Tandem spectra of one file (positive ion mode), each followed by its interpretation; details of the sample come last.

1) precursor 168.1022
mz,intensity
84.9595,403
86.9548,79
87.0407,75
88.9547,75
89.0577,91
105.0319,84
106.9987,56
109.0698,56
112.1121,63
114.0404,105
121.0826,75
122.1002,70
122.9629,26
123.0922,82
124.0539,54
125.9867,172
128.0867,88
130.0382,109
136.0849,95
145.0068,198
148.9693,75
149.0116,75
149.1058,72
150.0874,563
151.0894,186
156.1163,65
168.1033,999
Ion C9H14NO2+, likely [M+H]+ of C9H13NO2; structure open. Much of the strong signal is not assigned to this ion. RT 1.9 min.

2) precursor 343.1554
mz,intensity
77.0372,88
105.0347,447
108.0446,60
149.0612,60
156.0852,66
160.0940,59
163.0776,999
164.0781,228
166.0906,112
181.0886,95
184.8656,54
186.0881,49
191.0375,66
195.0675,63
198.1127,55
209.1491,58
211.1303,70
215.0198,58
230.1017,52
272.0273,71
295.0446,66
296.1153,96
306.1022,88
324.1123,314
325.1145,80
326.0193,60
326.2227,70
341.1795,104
Composition C20H23O5+; not identified further. Much of the strong signal is not assigned to this ion. RT 1.9 min.

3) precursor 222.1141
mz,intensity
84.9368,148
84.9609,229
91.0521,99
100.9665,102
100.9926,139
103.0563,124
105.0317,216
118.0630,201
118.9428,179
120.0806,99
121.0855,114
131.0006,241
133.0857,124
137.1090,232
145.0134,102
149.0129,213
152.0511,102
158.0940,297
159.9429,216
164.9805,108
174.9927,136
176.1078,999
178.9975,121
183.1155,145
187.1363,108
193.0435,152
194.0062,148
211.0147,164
Ion formula probably C12H16NO3+. A better scan would help confirm this. Much of the strong signal is not assigned to this ion. RT 1.9 min.

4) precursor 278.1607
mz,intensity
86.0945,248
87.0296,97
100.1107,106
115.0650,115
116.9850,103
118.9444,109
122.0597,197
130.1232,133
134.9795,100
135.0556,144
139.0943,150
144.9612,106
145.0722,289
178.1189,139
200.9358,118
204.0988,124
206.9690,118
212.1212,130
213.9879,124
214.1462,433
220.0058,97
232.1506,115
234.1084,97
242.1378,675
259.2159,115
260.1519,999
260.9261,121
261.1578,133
Composition C12H24NO6+; not identified further. A better scan would help confirm this. RT 2.0 min.

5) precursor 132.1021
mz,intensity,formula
77.0048,27,
84.9585,155,
86.0960,999,C5H12N+ loss of CH2O2
87.1009,74,
93.0785,24,
102.9707,57,
103.0564,54,
114.0242,70,
115.0234,87,
132.1043,217,
Ion C6H14NO2+, likely [M+H]+ of C6H13NO2; structure open. Likely class: Carboxylic acids and derivatives. A better scan would help confirm this. Estimated probability 0.92. RT 1.9 min.
Structure candidates for C6H13NO2 [M+H]+, most likely first: Leucine, CC(C)CC(N)C(=O)O (43%) | Isoleucine, CCC(C)C(N)C(=O)O (7%) | not listed (50%)

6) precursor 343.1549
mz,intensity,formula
86.0978,86,
91.0534,58,C7H7+
102.0549,56,
103.0537,79,C8H7+
105.0328,999,C7H5O+
105.0703,91,C8H9+
106.0368,63,
106.0740,58,
120.0809,72,
132.0841,68,
139.1256,70,
147.0868,66,
158.0423,66,
163.0756,908,C10H11O2+
173.9883,58,
216.9933,73,
217.0769,79,
229.1153,61,
244.0448,63,
273.0697,56,
283.0272,110,
289.0187,82,
296.1154,170,
306.0998,213,
313.2038,75,
324.1166,217,
341.2010,77,
341.2295,63,
Likely Di(propylene glycol) dibenzoate, CC(COCC(C)OC(=O)c1ccccc1)OC(=O)c1ccccc1 or a close isomer (C20H22O5, [M+H]+). Estimated probability 0.74. RT 1.9 min.
Structure candidates for C20H22O5 [M+H]+, most likely first: Di(propylene glycol) dibenzoate, CC(COCC(C)OC(=O)c1ccccc1)OC(=O)c1ccccc1 (40%) | 2-(2-benzoyloxypropoxy)propyl benzoate, CC(COC(=O)c1ccccc1)OCC(C)OC(=O)c1ccccc1 (25%) | 3-(3-benzoyloxypropoxy)propyl benzoate, O=C(OCCCOCCCOC(=O)c1ccccc1)c1ccccc1 (8%) | 3-(2-benzoyloxypropoxy)propyl benzoate, CC(COCCCOC(=O)c1ccccc1)OC(=O)c1ccccc1 (5%) | not listed (22%)

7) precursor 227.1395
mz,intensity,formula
82.0660,80,C5H8N+
83.0857,62,C6H11+
84.0429,54,
105.0313,295,
116.0738,157,
116.9633,84,
121.1051,118,
122.0891,73,
123.0900,129,
137.0911,67,
141.9955,54,
144.9951,73,
149.0606,999,C9H9O2+ loss of C2H10N2O
150.0673,93,
159.9723,112,
162.0152,77,
165.0810,73,
167.0226,77,
167.0616,95,
168.0703,58,
169.0376,80,
175.0815,58,
175.1463,75,
187.0182,80,
195.0429,58,
201.0087,82,
211.0946,86,
211.1452,65,
[M+H]+ of C11H18N2O3; best candidate, uncertain: pentobarbital, CCCC(C)C1(CC)C(=O)NC(=O)NC1=O. Likely class: Benzene and substituted derivatives. Estimated probability 0.56. RT 1.9 min.
Structure candidates for C11H18N2O3 [M+H]+, most likely first: pentobarbital, CCCC(C)C1(CC)C(=O)NC(=O)NC1=O (56%) | not listed (44%)

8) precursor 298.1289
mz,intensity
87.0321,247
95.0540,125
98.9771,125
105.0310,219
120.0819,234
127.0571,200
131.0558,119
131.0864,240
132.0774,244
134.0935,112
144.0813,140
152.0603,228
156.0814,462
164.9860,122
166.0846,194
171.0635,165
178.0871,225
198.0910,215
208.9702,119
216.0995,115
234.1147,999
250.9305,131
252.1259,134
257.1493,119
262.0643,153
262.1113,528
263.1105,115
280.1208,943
Ion formula probably C14H20NO6+. RT 2.0 min.

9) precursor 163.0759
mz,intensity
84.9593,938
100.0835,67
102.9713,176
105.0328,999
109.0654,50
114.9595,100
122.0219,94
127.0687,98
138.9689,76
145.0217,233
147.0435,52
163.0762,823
Composition C10H11O2+; not identified further. Possibly formed in the source. RT 2.0 min.

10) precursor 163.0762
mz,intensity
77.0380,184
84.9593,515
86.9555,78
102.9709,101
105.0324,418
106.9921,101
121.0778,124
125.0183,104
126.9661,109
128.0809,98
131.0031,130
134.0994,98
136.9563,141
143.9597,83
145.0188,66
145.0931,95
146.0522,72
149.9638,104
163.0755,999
Composition C10H11O2+; not identified further. A better scan would help confirm this. RT 2.0 min.

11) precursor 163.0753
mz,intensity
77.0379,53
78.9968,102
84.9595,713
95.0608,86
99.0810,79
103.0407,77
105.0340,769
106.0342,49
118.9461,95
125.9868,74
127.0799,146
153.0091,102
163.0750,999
Composition C10H11O2+; not identified further. Possibly formed in the source. RT 1.9 min.

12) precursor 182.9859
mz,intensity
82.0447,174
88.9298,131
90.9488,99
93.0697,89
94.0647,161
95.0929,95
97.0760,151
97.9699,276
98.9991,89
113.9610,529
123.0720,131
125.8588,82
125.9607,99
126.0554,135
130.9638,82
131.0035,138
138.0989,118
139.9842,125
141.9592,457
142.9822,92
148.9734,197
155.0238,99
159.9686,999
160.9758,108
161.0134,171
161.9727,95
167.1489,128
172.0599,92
Likely inorganic or metal-containing ion. Estimated probability 0.65. RT 2.0 min.

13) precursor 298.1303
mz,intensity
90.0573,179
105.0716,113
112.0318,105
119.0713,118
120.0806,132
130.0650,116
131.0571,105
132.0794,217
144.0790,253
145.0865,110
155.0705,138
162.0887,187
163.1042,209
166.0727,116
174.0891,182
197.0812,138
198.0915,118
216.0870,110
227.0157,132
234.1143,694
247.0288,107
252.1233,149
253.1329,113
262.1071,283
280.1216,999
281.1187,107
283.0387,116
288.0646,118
Composition C14H20NO6+; not identified further. A better scan would help confirm this. RT 2.0 min.

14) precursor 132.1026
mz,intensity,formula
84.9608,89,
86.0960,999,C5H12N+ loss of CH2O2
113.0597,77,
120.0202,81,
122.9804,48,
132.1010,58,C6H14NO2+ precursor
[M+H]+ of C6H13NO2; a weak lead is Leucine, CC(C)CC(N)C(=O)O or something close to it. Likely class: Carboxylic acids and derivatives. Estimated probability 0.61. RT 2.0 min.
Structure candidates for C6H13NO2 [M+H]+, most likely first: Leucine, CC(C)CC(N)C(=O)O (61%) | Isoleucine, CCC(C)C(N)C(=O)O (6%) | not listed (33%)

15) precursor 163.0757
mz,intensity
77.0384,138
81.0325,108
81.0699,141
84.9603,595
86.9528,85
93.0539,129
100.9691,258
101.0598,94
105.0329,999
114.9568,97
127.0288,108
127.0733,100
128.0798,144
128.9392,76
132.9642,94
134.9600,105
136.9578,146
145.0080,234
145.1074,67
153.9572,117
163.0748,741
Composition C10H11O2+; not identified further. Possibly formed in the source. RT 2.0 min.

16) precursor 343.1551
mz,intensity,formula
84.0441,45,
98.9736,42,
105.0333,305,C7H5O+
120.0790,36,
122.0694,36,
125.0563,36,
132.1006,49,
138.0535,45,
141.0290,37,
144.0853,36,
151.8879,38,
163.0759,999,C10H11O2+
164.0797,128,
165.1006,39,
168.0632,40,
178.0349,34,
178.1346,34,
239.1094,37,
252.9933,38,
273.9980,44,
278.1038,108,
283.0049,40,
297.1898,37,
306.0960,69,
324.1059,163,
325.1081,53,
326.0063,45,
326.1680,56,
[M+H]+ of C20H22O5; best candidate, uncertain: Di(propylene glycol) dibenzoate, CC(COCC(C)OC(=O)c1ccccc1)OC(=O)c1ccccc1. Likely class: Benzene and substituted derivatives. Estimated probability 0.61. RT 1.9 min.
Structure candidates for C20H22O5 [M+H]+, most likely first: Di(propylene glycol) dibenzoate, CC(COCC(C)OC(=O)c1ccccc1)OC(=O)c1ccccc1 (61%) | 2-(2-benzoyloxypropoxy)propyl benzoate, CC(COC(=O)c1ccccc1)OCC(C)OC(=O)c1ccccc1 (8%) | 3-(3-benzoyloxypropoxy)propyl benzoate, O=C(OCCCOCCCOC(=O)c1ccccc1)c1ccccc1 (6%) | not listed (25%)

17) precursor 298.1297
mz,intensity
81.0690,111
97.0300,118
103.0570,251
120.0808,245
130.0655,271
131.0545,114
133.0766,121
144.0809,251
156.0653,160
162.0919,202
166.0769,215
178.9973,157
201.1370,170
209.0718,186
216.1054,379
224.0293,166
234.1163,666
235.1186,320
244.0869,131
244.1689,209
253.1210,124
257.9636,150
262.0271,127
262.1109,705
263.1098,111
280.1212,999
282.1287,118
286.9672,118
Composition C14H20NO6+; not identified further. RT 2.0 min.

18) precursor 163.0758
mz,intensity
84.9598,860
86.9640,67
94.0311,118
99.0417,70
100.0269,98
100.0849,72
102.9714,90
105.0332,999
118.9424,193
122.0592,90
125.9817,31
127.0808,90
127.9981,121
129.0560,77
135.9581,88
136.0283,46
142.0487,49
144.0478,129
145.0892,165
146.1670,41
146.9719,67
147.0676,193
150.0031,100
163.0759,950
Composition C10H11O2+; not identified further. Possibly formed in the source. RT 1.9 min.

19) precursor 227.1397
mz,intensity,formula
84.0440,114,C4H6NO+
84.9608,180,
87.0417,78,
98.9548,68,
105.0332,540,C7H5O+
107.0720,68,
112.0513,63,
116.0723,72,
124.0946,76,
125.0627,65,
136.9887,80,
149.0593,999,C9H9O2+ loss of C2H10N2O
149.0951,72,
150.9682,68,
151.0835,70,
157.0706,76,
159.9710,72,
160.9466,89,
167.0747,61,
168.0659,122,C8H10NO3+ loss of C3H9N
169.0397,63,
170.0816,70,C8H12NO3+ loss of C3H7N
180.0582,70,
181.1028,91,
193.0924,76,
205.0321,68,
211.0991,110,
227.1374,180,C11H19N2O3+ precursor
Ion formula probably C11H19N2O3+. Estimated probability 0.86. RT 2.0 min.
Structure candidates for C11H18N2O3 [M+H]+, most likely first: pentobarbital, CCCC(C)C1(CC)C(=O)NC(=O)NC1=O (29%) | not listed (71%)

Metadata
Source: Homo sapiens
MS platform: maXis
Preparation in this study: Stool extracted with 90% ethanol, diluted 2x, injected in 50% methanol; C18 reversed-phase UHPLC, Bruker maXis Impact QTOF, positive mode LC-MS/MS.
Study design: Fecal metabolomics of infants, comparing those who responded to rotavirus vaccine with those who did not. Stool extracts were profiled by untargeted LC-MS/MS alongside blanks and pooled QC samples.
Extract: 90% ethanol
Cesarean delivery: No
Material: stool
Treatment: antibiotic use: <1 month
Clinical group: rotavirus vaccine responder
Dataset: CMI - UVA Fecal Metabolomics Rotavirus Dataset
Tags: CMI, GNPS, Fecal, Metabolomics
Repository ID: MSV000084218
